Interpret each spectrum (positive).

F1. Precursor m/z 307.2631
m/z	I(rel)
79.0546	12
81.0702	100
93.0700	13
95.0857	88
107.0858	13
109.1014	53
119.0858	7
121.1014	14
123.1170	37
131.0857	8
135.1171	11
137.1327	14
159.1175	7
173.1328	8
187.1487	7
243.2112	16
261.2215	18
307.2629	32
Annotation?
Ion C20H35O2+, likely [M+H]+ of C20H34O2; structure open. Likely class: Fatty Acyls. It comes off at 15.7 min.
Fragment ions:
  79.0546: C6H7+
  81.0702: C6H9+
  93.0700: C7H9+
  95.0857: C7H11+
  107.0858: C8H11+
  109.1014: C8H13+
  119.0858: C9H11+
  121.1014: C9H13+
  123.1170: C9H15+
  131.0857: C10H11+
  135.1171: C10H15+
  137.1327: C10H17+
  159.1175: C12H15+
  243.2112: C18H27+
  261.2215: C18H29O+
  307.2629: precursor

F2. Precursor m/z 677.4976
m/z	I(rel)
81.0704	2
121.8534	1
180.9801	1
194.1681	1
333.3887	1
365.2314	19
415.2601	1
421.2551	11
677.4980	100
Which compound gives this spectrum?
Ion formula probably C38H70NaO8+. It comes off at 15.3 min.
Fragment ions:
  81.0704: C6H9+
  365.2314: C19H34NaO5+
  677.4980: precursor

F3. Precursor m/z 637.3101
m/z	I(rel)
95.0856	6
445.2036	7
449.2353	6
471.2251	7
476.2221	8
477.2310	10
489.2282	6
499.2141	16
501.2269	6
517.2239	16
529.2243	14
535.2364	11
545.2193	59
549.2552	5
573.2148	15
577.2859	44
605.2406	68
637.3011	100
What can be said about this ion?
Fragments with one fitting formula: 95.0856 C7H11+. It comes off at 14.1 min.

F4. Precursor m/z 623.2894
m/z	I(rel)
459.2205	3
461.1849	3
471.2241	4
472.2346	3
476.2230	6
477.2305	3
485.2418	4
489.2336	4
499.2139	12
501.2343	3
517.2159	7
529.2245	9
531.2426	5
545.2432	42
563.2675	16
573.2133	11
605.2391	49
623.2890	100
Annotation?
Ion C36H39N4O6+, likely [M+H]+ of C36H38N4O6; structure open. Likely class: Tetrapyrroles and derivatives. This scan alone may not settle the call. It comes off at 14.4 min.
Chance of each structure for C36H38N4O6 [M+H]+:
  C=Cc1c(C)c2cc3nc(cc4nc(cc5[nH]c(cc1[nH]2)c(C)c5CCC(=O)O)C(CCC(=O)O)=C4C)C(C)=C3C(C)OC(C)=O, p=0.07
  C=Cc1c(C)c2cc3nc(cc4nc(cc5[nH]c(cc1[nH]2)c(C)c5C(C)OC(C)=O)C(C)=C4CCC(=O)O)C(CCC(=O)O)=C3C, p=0.04
  none of these, p=0.89
Fragment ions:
  471.2241: C24H31N4O6+
  476.2230: C32H30NO3+
  477.2305: C30H29N4O2+
  485.2418: C25H33N4O6+
  499.2139: C31H31O6+
  529.2245: C33H29N4O3+
  531.2426: C35H33NO4+•
  545.2432: C35H33N2O4+
  563.2675: C34H35N4O4+
  623.2890: precursor

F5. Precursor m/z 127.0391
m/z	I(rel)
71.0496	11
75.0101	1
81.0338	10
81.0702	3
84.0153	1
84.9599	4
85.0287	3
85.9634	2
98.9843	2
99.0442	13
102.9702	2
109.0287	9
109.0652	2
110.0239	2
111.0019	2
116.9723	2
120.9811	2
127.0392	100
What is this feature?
Precursor loses H2O to 109.0287, CO to 99.0442, C2H2O to 85.0287, CH2O2 to 81.0338. Fragments with one fitting formula: 109.0287 C6H5O2+, 99.0442 C5H7O2+, 85.0287 C4H5O2+, 81.0338 C5H5O+, 71.0496 C4H7O+. It comes off at 15.6 min.

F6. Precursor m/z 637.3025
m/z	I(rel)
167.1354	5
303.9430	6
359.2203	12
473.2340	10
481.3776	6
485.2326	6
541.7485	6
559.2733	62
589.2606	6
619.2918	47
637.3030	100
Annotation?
Ion formula probably C37H41N4O6+. Likely class: Tetrapyrroles and derivatives. This scan alone may not settle the call. It comes off at 15.3 min.
Fragment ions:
  359.2203: C20H29N3O3+•
  619.2918: C37H39N4O5+
  637.3030: precursor

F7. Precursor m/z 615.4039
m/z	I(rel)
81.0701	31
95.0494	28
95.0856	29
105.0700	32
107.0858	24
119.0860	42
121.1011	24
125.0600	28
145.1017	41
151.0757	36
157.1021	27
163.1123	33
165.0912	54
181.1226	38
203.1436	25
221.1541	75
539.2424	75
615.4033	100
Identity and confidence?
Fragments with one fitting formula: 163.1123 C11H15O+, 157.1021 C12H13+, 145.1017 C11H13+, 125.0600 C7H9O2+, 121.1011 C9H13+, 119.0860 C9H11+, 107.0858 C8H11+, 105.0700 C8H9+, 95.0856 C7H11+, 95.0494 C6H7O+, 81.0701 C6H9+. It comes off at 14.9 min.

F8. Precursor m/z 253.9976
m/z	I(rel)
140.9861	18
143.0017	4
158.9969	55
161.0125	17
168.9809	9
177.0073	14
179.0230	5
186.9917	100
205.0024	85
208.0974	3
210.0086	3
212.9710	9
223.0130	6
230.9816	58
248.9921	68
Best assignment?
Reads as metal adduct ion. It comes off at 15.5 min.

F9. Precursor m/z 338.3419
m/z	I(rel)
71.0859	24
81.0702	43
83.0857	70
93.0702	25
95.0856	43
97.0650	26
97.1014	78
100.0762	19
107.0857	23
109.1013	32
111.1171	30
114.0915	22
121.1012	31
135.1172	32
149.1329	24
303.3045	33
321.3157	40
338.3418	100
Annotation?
Ion C22H44NO+, likely [M+H]+ of C22H43NO; structure open. Likely class: Fatty Acyls. It comes off at 14.4 min.
Fragment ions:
  71.0859: C5H11+
  81.0702: C6H9+
  83.0857: C6H11+
  93.0702: C7H9+
  95.0856: C7H11+
  97.0650: C6H9O+
  97.1014: C7H13+
  100.0762: C5H10NO+
  107.0857: C8H11+
  109.1013: C8H13+
  111.1171: C8H15+
  114.0915: C6H12NO+
  121.1012: C9H13+
  135.1172: C10H15+
  149.1329: C11H17+
  303.3045: C22H39+
  321.3157: C22H41O+
  338.3418: precursor

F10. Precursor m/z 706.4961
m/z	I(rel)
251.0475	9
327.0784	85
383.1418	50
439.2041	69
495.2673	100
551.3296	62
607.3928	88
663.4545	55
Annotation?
Formula candidates: C44H69NO4P+ (score 0.15, explains 92%). It comes off at 14.5 min.

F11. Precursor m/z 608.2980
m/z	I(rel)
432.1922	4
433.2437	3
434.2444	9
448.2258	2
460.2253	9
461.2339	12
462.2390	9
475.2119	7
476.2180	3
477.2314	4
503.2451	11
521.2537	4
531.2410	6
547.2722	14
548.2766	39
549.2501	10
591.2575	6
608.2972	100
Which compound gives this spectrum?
Precursor loses C2H4O2 to 548.2766, C6H10O4 to 462.2390. It comes off at 15.3 min.

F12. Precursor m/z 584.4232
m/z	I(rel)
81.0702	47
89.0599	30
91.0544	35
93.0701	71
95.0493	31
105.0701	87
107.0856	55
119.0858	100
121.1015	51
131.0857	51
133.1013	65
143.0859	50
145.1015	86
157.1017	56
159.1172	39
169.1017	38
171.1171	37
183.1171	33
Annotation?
Fragments with one fitting formula: 171.1171 C13H15+, 169.1017 C13H13+, 159.1172 C12H15+, 157.1017 C12H13+, 145.1015 C11H13+, 143.0859 C11H11+, 133.1013 C10H13+, 131.0857 C10H11+, 121.1015 C9H13+, 119.0858 C9H11+, 107.0856 C8H11+, 105.0701 C8H9+, 95.0493 C6H7O+, 93.0701 C7H9+, 91.0544 C7H7+, 89.0599 C4H9O2+, 81.0702 C6H9+. It comes off at 14.1 min.

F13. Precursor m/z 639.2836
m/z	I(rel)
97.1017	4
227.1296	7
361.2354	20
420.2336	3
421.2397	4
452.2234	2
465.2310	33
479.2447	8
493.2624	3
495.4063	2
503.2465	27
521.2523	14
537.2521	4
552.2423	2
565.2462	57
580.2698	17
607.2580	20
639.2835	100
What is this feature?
Precursor loses CH4O to 607.2580. Fragments with one fitting formula: 97.1017 C7H13+. It comes off at 14.8 min.

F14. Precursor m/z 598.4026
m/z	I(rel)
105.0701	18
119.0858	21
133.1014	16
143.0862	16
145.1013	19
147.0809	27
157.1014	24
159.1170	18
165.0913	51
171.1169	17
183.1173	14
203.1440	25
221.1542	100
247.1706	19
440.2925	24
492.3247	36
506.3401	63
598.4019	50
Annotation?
Fragments with one fitting formula: 171.1169 C13H15+, 159.1170 C12H15+, 157.1014 C12H13+, 145.1013 C11H13+, 143.0862 C11H11+, 133.1014 C10H13+, 119.0858 C9H11+, 105.0701 C8H9+. Formula candidates: C36H57NO4P+ (score 0.17, explains 100%). It comes off at 14.8 min.

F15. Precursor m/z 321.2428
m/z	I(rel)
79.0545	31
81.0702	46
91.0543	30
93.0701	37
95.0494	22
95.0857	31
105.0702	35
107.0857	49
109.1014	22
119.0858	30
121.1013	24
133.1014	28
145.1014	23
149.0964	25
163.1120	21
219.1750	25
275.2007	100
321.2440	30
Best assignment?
Tentatively the lipid FA 18:4;O ethyl ester (C20H32O3, [M+H]+). It comes off at 13.9 min.
Fragment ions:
  79.0545: C6H7+
  81.0702: C6H9+
  91.0543: C7H7+
  93.0701: C7H9+
  95.0494: C6H7O+
  95.0857: C7H11+
  105.0702: C8H9+
  107.0857: C8H11+
  109.1014: C8H13+
  119.0858: C9H11+
  121.1013: C9H13+
  133.1014: C10H13+
  145.1014: C11H13+
  149.0964: C10H13O+
  163.1120: C11H15O+
  219.1750: C15H23O+
  275.2007: C18H27O2+
  321.2440: precursor

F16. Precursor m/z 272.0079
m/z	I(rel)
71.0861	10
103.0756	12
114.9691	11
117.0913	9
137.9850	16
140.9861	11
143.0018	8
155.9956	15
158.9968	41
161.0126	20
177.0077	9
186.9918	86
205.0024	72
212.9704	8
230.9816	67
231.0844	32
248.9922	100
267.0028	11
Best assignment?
Reads as metal adduct ion. It comes off at 15.6 min.

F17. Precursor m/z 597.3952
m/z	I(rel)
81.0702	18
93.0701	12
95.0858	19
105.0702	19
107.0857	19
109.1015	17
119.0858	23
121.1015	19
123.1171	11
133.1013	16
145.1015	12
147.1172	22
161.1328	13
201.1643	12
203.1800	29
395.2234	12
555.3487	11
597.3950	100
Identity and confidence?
Ion formula probably C40H53O4+. It comes off at 13.8 min.
Fragment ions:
  81.0702: C6H9+
  93.0701: C7H9+
  95.0858: C7H11+
  105.0702: C8H9+
  107.0857: C8H11+
  109.1015: C8H13+
  119.0858: C9H11+
  121.1015: C9H13+
  123.1171: C9H15+
  133.1013: C10H13+
  145.1015: C11H13+
  147.1172: C11H15+
  161.1328: C12H17+
  201.1643: C15H21+
  203.1800: C15H23+
  395.2234: C25H31O4+
  555.3487: C37H47O4+
  597.3950: precursor

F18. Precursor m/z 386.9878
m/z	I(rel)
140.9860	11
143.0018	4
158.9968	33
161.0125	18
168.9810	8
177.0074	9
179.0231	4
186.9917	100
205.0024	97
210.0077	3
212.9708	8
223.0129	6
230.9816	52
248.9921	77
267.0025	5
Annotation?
Reads as metal adduct ion. It comes off at 15.7 min.

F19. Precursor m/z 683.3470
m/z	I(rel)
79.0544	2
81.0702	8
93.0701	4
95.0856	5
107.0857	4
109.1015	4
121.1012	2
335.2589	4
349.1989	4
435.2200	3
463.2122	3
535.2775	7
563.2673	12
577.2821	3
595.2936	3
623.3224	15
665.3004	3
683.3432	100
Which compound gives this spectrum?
Fragments with one fitting formula: 121.1012 C9H13+, 109.1015 C8H13+, 107.0857 C8H11+, 95.0856 C7H11+, 93.0701 C7H9+, 81.0702 C6H9+, 79.0544 C6H7+. It comes off at 14.0 min.

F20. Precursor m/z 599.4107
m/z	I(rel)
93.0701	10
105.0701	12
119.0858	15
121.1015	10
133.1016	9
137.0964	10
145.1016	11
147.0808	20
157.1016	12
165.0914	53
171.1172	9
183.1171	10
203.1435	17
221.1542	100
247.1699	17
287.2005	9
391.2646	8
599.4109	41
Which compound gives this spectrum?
Ion formula probably C40H55O4+. It comes off at 14.9 min.
Fragment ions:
  93.0701: C7H9+
  105.0701: C8H9+
  119.0858: C9H11+
  121.1015: C9H13+
  133.1016: C10H13+
  137.0964: C9H13O+
  145.1016: C11H13+
  147.0808: C10H11O+
  157.1016: C12H13+
  165.0914: C10H13O2+
  171.1172: C13H15+
  183.1171: C14H15+
  203.1435: C14H19O+
  221.1542: C14H21O2+
  247.1699: C16H23O2+
  287.2005: C19H27O2+
  391.2646: C27H35O2+
  599.4109: precursor

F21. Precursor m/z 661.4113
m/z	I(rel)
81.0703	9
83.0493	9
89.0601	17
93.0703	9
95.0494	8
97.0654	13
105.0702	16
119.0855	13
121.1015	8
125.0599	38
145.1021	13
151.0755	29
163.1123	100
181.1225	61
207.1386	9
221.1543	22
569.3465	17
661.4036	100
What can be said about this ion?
Formula candidates: C41H57O7+ (score 0.61, explains 100%). Top candidate: [M+H]+ of C41H56O7. Assuming C41H57O7+: assigned ions: 569.3465 C34H49O7+, 221.1543 C14H21O2+, 207.1386 C13H19O2+, 181.1225 C11H17O2+, 163.1123 C11H15O+, 151.0755 C9H11O2+, 145.1021 C11H13+, 125.0599 C7H9O2+, 121.1015 C9H13+, 119.0855 C9H11+, 105.0702 C8H9+, 97.0654 C6H9O+, 95.0494 C6H7O+, 93.0703 C7H9+, 83.0493 C5H7O+, 81.0703 C6H9+. It comes off at 14.8 min.

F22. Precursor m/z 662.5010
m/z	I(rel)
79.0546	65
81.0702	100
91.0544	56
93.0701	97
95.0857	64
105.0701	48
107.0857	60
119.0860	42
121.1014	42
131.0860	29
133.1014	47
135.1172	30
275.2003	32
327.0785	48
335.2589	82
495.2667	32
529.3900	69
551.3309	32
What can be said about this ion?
Ion formula probably C39H68NO7+. It comes off at 14.6 min.
Fragment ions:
  79.0546: C6H7+
  81.0702: C6H9+
  91.0544: C7H7+
  93.0701: C7H9+
  95.0857: C7H11+
  105.0701: C8H9+
  107.0857: C8H11+
  119.0860: C9H11+
  121.1014: C9H13+
  131.0860: C10H11+
  133.1014: C10H13+
  135.1172: C10H15+
  275.2003: C18H27O2+
  335.2589: C21H35O3+
  529.3900: C33H53O5+

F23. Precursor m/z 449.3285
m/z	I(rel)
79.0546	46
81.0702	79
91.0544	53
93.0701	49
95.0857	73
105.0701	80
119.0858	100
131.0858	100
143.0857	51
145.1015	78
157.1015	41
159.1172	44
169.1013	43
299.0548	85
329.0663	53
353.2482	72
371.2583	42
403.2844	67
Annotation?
Fragments with one fitting formula: 169.1013 C13H13+, 159.1172 C12H15+, 157.1015 C12H13+, 145.1015 C11H13+, 143.0857 C11H11+, 131.0858 C10H11+, 119.0858 C9H11+, 105.0701 C8H9+, 95.0857 C7H11+, 93.0701 C7H9+, 91.0544 C7H7+, 81.0702 C6H9+, 79.0546 C6H7+. It comes off at 14.2 min.

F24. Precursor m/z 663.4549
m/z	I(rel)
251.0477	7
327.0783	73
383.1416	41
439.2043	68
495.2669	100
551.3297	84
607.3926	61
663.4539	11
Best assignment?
Precursor loses C4H8 to 607.3926. Formula candidates: C42H64O4P+ (score 0.66, explains 96%). Top candidate: [M+H]+ of C42H63O4P. Assuming C42H64O4P+: main product ions: 607.3926 C38H56O4P+, 551.3297 C34H48O4P+, 495.2669 C30H40O4P+, 439.2043 C26H32O4P+, 383.1416 C22H24O4P+, 327.0783 C18H16O4P+, 251.0477 C12H12O4P+. It comes off at 14.4 min.

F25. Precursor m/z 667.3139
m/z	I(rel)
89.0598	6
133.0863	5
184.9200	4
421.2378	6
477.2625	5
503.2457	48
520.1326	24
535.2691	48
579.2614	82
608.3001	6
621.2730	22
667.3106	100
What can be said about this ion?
Ion C38H43N4O7+, likely [M+H]+ of C38H42N4O7; structure open. Likely class: Tetrapyrroles and derivatives. This scan alone may not settle the call. It comes off at 15.3 min.
Chance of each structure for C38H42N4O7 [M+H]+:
  COC(=O)CCC1=C(C)c2cc3[nH]c(cc4nc(cc5[nH]c(cc1n2)c(C)c5CCC(=O)OC)C(CCC(=O)OC)=C4C)c(C)c3C(C)=O, p=0.22
  C=Cc1c2[nH]c(c1C)C=C1N=C(C(=C(O)C(=O)OC)C3=NC(=CC4=NC(=C2)C(C)=C4CC)C(C)=C3C(=O)OC)C(CCC(=O)OCC)C1C, p=0.10
  CCC1=C(C)C2=NC1=CC1=C(C)C3=C(O)C(C)(C(=O)OC)C(=C4NC(=CC5=NC(=C2)C(CC(=O)OC)=C5C)C(C)C4CCC(=O)OC)C3=N1, p=0.06
  C=Cc1c(C)c2cc3nc(c4c5nc(cc6[nH]c(cc1[nH]2)c(C)c6CC)C(C)=C5C(=O)OC4(O)C(=O)OCC)C(CCC(=O)OCC)C3C, p=0.03
  COC(=O)CCC1=C(C)C2=NC1=Cc1[nH]c(c(=C(C)O)c1C)=CC1=NC(=CC3=NC(=C2)C(C)=C3CCC(=O)OC)C(CCC(=O)OC)=C1C, p=0.03
  none of these, p=0.56
Fragment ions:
  535.2691: C32H39O7+
  579.2614: C34H35N4O5+
  621.2730: C36H37N4O6+
  667.3106: precursor

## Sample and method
Organism listed for the study: Solanum lycopersicum
MS platform: Q Exactive
Extract: methanol-water (1:1)
Method: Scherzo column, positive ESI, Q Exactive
Material: soil
Study: Tomato Endophyte Positive Mode
